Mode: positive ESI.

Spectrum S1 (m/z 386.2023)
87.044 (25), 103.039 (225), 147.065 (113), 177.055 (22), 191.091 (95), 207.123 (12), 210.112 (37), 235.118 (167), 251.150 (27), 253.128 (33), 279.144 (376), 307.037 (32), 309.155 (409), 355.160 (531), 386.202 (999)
Assigned ions: 355.160 C14H27O10+, 309.155 C13H25O8+, 279.144 C12H23O7+, 235.118 C10H19O6+, 147.065 C6H11O4+, 103.039 C4H7O3+. Tentatively COC(=O)COCCOCCOCCOCCOCCOCC(=O)O (C15H28O10, [M+NH4]+). Collision energy 15.
Structure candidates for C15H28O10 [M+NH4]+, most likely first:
0.59 COC(=O)COCCOCCOCCOCCOCCOCC(=O)O
0.41 something else

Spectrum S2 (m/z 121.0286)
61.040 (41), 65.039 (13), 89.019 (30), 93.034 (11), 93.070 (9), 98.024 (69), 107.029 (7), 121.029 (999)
Peaks explained: 93.034 C6H5O+, 65.039 C5H5+. The ion is C7H5O2+. Collision energy 10.

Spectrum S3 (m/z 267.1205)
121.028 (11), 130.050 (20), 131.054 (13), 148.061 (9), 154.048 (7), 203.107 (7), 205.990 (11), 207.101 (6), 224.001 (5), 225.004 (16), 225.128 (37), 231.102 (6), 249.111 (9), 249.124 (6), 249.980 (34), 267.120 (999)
Best ion formula, uncertain: C12H20NaO5+. The call may need more than this one scan. Collision energy 20.

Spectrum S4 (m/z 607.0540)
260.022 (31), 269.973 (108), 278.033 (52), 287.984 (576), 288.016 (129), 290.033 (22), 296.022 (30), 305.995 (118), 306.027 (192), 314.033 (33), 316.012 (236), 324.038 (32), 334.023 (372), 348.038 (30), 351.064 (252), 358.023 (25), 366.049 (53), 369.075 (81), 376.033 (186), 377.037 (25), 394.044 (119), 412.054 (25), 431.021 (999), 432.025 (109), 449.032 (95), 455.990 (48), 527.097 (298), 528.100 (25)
Losses from the precursor: SO3 to 527.097, C6H8O6 to 431.021. Collision energy 25.

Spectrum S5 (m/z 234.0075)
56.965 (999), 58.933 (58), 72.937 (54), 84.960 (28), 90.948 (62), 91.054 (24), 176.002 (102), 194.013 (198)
Reads as calcium adduct ion (CaC9H8NO4+). Collision energy 80.

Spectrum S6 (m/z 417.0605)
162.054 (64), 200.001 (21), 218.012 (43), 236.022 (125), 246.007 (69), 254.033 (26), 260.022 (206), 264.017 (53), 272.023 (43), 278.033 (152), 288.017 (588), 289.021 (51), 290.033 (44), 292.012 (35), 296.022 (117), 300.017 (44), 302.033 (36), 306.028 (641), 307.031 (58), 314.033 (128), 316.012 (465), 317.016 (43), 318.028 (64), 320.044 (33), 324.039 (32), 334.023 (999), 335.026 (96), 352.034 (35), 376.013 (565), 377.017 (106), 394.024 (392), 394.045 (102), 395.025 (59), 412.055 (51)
Candidate ion formulas, none certain: C15H17N2O10S+ (score 0.36, explains 66%). Losses from the precursor: C5H7NO3 to 288.017. Collision energy 20.

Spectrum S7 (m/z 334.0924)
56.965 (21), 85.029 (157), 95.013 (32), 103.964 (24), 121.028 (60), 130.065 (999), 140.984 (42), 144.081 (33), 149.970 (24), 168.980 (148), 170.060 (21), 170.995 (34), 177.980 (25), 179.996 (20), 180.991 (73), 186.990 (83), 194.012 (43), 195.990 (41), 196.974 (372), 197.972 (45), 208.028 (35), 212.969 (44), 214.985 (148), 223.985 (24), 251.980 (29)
Best ion formula, uncertain: C16H16NO7+. Collision energy 50.

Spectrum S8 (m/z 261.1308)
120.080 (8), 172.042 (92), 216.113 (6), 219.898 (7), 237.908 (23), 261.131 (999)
The ion is C10H22NaO6+. This ion alone may not settle the call. Collision energy 25.

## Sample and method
Organism listed for the study: Homo sapiens
Title: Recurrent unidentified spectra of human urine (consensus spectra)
